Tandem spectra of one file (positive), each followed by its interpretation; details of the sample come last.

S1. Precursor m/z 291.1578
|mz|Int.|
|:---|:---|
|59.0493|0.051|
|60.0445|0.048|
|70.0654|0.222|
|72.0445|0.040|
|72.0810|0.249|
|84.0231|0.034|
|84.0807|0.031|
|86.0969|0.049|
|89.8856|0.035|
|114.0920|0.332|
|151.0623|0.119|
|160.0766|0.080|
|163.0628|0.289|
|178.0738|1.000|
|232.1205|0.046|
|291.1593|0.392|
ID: Fragments with one fitting formula: 114.0920 C6H12NO+, 72.0810 C4H10N+, 70.0654 C4H8N+, 59.0493 C3H7O+. Formula: undetermined. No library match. RT 1.8 min.

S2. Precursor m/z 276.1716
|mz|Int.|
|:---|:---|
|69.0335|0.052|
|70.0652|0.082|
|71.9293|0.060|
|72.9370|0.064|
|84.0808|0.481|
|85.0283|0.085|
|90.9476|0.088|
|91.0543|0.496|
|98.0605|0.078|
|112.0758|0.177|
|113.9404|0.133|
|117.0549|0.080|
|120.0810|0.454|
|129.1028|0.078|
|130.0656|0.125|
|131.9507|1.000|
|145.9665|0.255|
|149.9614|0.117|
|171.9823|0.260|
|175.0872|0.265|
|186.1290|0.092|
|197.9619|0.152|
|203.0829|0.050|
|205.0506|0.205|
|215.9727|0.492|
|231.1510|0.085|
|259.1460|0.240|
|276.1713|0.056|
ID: Composition C15H22N3O2+; not identified further. This scan alone may not settle the call. Some main peaks are unassigned, so the spectrum may be mixed. RT 2.1 min.

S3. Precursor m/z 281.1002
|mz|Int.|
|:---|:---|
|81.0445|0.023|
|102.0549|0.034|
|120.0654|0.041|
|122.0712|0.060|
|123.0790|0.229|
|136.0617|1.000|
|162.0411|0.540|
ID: [M+H]+ of C10H12N6O4; best candidate, uncertain: 3-hydroxy-2-(7H-purin-6-ylcarbamoylamino)butanoic acid, CC(O)C(NC(=O)Nc1ncnc2nc[nH]c12)C(=O)O. (p = 0.65). RT 1.9 min.
Structure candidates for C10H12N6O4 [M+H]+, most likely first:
  3-hydroxy-2-(7H-purin-6-ylcarbamoylamino)butanoic acid, CC(O)C(NC(=O)Nc1ncnc2nc[nH]c12)C(=O)O 0.65
  not listed 0.35
Peak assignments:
  162.0411 C6H4N5O+
  136.0617 C5H6N5+
  123.0790 C6H9N3+•
  122.0712 C6H8N3+
  120.0654 C4H10NO3+

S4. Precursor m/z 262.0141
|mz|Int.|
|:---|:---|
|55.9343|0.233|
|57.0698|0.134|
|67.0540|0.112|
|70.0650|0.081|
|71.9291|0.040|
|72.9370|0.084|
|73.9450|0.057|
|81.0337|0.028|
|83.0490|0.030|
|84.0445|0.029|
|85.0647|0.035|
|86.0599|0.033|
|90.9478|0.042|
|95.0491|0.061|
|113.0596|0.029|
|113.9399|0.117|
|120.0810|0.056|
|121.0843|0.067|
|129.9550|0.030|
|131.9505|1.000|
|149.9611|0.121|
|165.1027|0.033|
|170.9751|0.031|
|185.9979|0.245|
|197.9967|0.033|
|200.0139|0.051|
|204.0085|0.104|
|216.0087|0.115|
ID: Probably not a sample metabolite as such: iron adduct ion, FeC8H14O6+. (p = 0.63). RT 1.6 min.

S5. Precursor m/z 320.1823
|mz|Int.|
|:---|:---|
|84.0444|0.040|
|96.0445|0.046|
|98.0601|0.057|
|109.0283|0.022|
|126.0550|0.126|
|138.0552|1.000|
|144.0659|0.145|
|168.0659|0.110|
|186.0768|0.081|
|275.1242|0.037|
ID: Tentative composition C13H26N3O6+. (p = 0.58). RT 1.7 min.
Peak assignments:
  186.0768 C8H12NO4+
  168.0659 C8H10NO3+
  144.0659 C6H10NO3+
  138.0552 C7H8NO2+
  126.0550 C6H8NO2+
  98.0601 C5H8NO+
  96.0445 C5H6NO+

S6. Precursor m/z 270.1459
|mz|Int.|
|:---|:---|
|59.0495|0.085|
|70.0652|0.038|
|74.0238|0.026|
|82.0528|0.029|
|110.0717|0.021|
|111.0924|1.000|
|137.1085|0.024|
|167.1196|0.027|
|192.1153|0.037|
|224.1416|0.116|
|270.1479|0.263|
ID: Tentative composition C12H20N3O4+. This ion alone may not settle the call. (p = 0.72). RT 1.8 min.
Peak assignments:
  270.1479 precursor
  111.0924 C6H11N2+
  59.0495 C3H7O+

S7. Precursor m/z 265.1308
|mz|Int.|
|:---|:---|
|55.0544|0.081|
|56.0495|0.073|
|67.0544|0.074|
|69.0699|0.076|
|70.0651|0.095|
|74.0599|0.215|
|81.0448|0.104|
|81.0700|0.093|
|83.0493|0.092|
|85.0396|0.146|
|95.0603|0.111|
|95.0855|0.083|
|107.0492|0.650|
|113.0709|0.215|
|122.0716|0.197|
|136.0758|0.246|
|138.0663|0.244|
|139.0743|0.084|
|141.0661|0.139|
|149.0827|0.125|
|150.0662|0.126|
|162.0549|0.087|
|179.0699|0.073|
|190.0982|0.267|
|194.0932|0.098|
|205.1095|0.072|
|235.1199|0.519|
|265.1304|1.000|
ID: Tentative composition C12H17N4O3+. This scan alone may not settle the call. (p = 0.66). RT 1.9 min.
Peak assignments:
  265.1304 precursor
  235.1199 C11H15N4O2+ loss of CH2O
  194.0932 C9H12N3O2+ loss of C3H5NO
  190.0982 C10H12N3O+ loss of C2H5NO2
  179.0699 C10H11O3+ loss of C2H6N4
  162.0549 C9H8NO2+
  150.0662 C7H8N3O+
  149.0827 C7H9N4+
  141.0661 C6H9N2O2+
  139.0743 C6H9N3O+•
  138.0663 C6H8N3O+
  136.0758 C8H10NO+
  122.0716 C6H8N3+
  113.0709 C5H9N2O+
  107.0492 C7H7O+
  95.0855 C7H11+
  95.0603 C5H7N2+
  85.0396 C3H5N2O+
  83.0493 C5H7O+
  81.0700 C6H9+
  81.0448 C4H5N2+
  74.0599 C3H8NO+
  70.0651 C4H8N+
  69.0699 C5H9+
  67.0544 C5H7+
  56.0495 C3H6N+
  55.0544 C4H7+

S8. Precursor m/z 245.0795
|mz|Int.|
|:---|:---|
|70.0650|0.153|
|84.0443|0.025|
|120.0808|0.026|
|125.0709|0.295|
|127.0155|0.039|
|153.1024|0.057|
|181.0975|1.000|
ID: Fragments with one fitting formula: 153.1024 C8H13N2O+, 125.0709 C6H9N2O+, 70.0650 C4H8N+. Formula: undetermined. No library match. RT 1.7 min.

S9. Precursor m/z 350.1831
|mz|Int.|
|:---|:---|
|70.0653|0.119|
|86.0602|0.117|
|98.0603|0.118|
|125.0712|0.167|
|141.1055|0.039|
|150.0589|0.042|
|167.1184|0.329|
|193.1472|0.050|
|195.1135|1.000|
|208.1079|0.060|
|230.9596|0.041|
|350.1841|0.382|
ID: Fragments with one fitting formula: 167.1184 C9H15N2O+, 125.0712 C6H9N2O+, 98.0603 C5H8NO+, 86.0602 C4H8NO+, 70.0653 C4H8N+. Tentative formulas, best first: C16H24N5O4+ (80% of fragment height). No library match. RT 1.8 min.

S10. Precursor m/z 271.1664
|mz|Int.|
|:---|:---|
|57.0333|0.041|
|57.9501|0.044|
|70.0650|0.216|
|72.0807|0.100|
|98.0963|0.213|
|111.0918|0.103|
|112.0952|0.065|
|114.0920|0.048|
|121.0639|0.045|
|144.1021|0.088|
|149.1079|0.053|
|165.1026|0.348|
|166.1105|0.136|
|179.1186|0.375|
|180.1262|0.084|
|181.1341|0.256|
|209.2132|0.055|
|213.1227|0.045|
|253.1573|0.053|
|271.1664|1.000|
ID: Tentative formulas, best first: C13H23N2O4+ (82% of fragment height). Top candidate: [M+H]+ of C13H22N2O4. If C13H23N2O4+: peaks explained: 213.1227 C10H17N2O3+, 181.1341 C10H17N2O+, 179.1186 C10H15N2O+, 165.1026 C9H13N2O+, 149.1079 C9H13N2+, 144.1021 C7H14NO2+, 121.0639 C8H9O+, 114.0920 C6H12NO+, 111.0918 C6H11N2+, 98.0963 C6H12N+, 72.0807 C4H10N+, 70.0650 C4H8N+, 57.0333 C3H5O+. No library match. RT 1.8 min.

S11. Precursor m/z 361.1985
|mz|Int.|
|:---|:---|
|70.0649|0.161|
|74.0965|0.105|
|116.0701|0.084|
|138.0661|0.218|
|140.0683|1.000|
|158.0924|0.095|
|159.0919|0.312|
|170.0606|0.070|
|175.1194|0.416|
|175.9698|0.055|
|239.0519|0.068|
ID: C17H25N6O3+; most likely C17H24N6O3 as [M+H]+. No structure assigned. Class: Carboxylic acids and derivatives. This scan alone may not settle the call. (p = 0.90). RT 1.5 min.
Structure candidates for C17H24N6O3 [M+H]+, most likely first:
  tryptophylarginine, NC(N)=NCCCC(NC(=O)C(N)Cc1c[nH]c2ccccc12)C(=O)O 0.50
  N=C(N)NCCCC(N)C(=O)NC(Cc1c[nH]c2ccccc12)C(=O)O 0.09
  not listed 0.41
Peak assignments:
  175.1194 C6H15N4O2+
  170.0606 C11H8NO+
  159.0919 C10H11N2+
  158.0924 C6H12N3O2+
  140.0683 C5H8N4O+•
  138.0661 C6H8N3O+
  116.0701 C5H10NO2+
  74.0965 C4H12N+
  70.0649 C4H8N+

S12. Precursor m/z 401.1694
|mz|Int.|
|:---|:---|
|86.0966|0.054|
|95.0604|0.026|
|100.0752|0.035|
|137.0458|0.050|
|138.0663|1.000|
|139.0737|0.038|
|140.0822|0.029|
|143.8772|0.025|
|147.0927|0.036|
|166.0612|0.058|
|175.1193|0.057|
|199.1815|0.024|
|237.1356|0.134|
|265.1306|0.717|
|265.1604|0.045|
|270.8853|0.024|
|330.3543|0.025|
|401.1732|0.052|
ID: Fragments with one fitting formula: 138.0663 C6H8N3O+, 137.0458 C5H5N4O+, 86.0966 C5H12N+. Formula: undetermined. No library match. RT 1.8 min.

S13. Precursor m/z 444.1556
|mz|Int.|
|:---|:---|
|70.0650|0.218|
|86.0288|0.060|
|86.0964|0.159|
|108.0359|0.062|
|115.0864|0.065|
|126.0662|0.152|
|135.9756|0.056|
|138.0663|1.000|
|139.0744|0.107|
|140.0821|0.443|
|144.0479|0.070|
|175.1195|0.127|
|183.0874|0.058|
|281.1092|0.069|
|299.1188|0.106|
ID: Fragments with one fitting formula: 138.0663 C6H8N3O+, 126.0662 C5H8N3O+, 115.0864 C5H11N2O+, 86.0964 C5H12N+, 70.0650 C4H8N+. Tentative formulas, best first: C17H26N5O7S+ (96% of fragment height). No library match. RT 2.0 min.

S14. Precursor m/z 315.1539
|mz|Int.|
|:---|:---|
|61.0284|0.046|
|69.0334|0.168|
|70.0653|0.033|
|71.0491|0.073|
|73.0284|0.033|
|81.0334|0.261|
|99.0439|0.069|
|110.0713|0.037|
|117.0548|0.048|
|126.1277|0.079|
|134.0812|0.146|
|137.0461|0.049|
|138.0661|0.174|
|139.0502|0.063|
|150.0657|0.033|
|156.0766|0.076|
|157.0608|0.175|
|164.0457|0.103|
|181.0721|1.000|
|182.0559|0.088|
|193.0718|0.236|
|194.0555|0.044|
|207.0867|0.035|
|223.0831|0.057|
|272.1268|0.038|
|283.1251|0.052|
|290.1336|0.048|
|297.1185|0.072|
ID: Fragments with one fitting formula: 157.0608 C6H9N2O3+, 156.0766 C6H10N3O2+, 139.0502 C6H7N2O2+, 138.0661 C6H8N3O+, 134.0812 C5H12NO3+, 126.1277 C8H16N+, 99.0439 C5H7O2+, 81.0334 C5H5O+, 71.0491 C4H7O+, 69.0334 C4H5O+. Formula: undetermined. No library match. RT 2.0 min.

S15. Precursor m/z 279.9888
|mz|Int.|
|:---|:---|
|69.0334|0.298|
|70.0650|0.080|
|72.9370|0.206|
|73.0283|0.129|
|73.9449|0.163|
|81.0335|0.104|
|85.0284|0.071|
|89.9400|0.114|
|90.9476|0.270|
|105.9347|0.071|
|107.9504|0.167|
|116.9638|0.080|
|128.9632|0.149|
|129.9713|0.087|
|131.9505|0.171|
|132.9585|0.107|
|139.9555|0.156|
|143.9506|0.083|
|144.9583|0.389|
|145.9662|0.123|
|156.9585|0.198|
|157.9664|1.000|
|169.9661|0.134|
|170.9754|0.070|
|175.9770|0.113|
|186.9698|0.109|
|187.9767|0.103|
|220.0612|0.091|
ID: Likely inorganic or metal-containing ion. (p = 0.80). RT 1.8 min.

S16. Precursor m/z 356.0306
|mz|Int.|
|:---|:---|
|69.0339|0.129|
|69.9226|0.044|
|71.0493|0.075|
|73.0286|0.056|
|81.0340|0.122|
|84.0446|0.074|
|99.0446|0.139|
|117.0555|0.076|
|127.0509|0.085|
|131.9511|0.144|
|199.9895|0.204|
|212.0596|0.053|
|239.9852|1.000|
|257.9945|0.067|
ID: Fragments with one fitting formula: 99.0446 C5H7O2+, 84.0446 C4H6NO+, 81.0340 C5H5O+, 73.0286 C3H5O2+, 71.0493 C4H7O+, 69.0339 C4H5O+. Formula: undetermined. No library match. RT 1.6 min.

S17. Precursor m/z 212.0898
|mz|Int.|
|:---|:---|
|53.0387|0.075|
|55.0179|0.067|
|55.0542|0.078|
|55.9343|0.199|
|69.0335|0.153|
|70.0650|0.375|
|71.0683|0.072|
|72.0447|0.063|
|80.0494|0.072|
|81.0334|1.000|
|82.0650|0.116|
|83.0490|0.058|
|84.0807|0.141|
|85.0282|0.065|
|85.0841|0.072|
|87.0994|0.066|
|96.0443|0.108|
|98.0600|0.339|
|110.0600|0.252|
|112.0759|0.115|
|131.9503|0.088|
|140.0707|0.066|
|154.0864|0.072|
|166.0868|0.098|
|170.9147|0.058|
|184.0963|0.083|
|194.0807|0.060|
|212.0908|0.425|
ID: C10H14NO4+; most likely C10H13NO4 as [M+H]+. No structure assigned. (p = 0.74). RT 1.5 min.
Peak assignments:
  212.0908 precursor
  194.0807 C10H12NO3+ loss of H2O
  184.0963 C9H14NO3+ loss of CO
  166.0868 C9H12NO2+ loss of CH2O2
  154.0864 C8H12NO2+ loss of C2H2O2
  140.0707 C7H10NO2+ loss of C3H4O2
  112.0759 C6H10NO+
  110.0600 C6H8NO+
  98.0600 C5H8NO+
  96.0443 C5H6NO+
  85.0282 C4H5O2+
  84.0807 C5H10N+
  83.0490 C5H7O+
  82.0650 C5H8N+
  81.0334 C5H5O+
  80.0494 C5H6N+
  72.0447 C3H6NO+
  70.0650 C4H8N+
  69.0335 C4H5O+
  55.0542 C4H7+
  55.0179 C3H3O+
  53.0387 C4H5+

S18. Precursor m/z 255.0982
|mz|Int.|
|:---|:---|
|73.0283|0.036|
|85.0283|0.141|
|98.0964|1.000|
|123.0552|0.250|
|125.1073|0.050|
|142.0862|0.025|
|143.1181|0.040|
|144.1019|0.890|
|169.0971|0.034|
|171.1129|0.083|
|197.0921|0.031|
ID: [M]+ of C11H15N2O5; a weak lead is Nicotinamide riboside, NC(=O)c1ccc[n+](C2OC(CO)C(O)C2O)c1 or something close to it. (p = 0.60). RT 1.6 min.
Structure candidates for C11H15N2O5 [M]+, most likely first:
  Nicotinamide riboside, NC(=O)c1ccc[n+](C2OC(CO)C(O)C2O)c1 0.43
  NC(=O)c1ccc[n+](C2(CO)OCC(O)C2O)c1 0.08
  not listed 0.49
Peak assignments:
  171.1129 C8H15N2O2+ loss of C3O3
  125.1073 C7H13N2+
  123.0552 C6H7N2O+
  98.0964 C6H12N+
  85.0283 C4H5O2+

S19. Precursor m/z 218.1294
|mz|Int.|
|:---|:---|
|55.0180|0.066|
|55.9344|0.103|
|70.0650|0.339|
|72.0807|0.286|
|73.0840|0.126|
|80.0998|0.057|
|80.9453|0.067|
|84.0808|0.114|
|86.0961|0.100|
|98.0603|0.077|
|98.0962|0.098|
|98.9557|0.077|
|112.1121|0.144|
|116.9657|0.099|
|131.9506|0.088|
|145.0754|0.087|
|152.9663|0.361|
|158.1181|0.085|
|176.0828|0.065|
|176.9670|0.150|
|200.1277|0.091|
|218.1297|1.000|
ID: Neutral losses: C3H6 to 176.0828. Fragments with one fitting formula: 145.0754 C9H9N2+, 112.1121 C7H14N+, 98.0962 C6H12N+, 98.0603 C5H8NO+, 86.0961 C5H12N+, 84.0808 C5H10N+, 72.0807 C4H10N+, 70.0650 C4H8N+, 55.0180 C3H3O+. Formula: undetermined. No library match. RT 1.6 min.

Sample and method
Organism or sample type: Burkholderia
MS platform: Orbitrap ID-X
Extract: butanol
Method: Orbitrap ID-X LC-MS/MS
Medium: M20
Project: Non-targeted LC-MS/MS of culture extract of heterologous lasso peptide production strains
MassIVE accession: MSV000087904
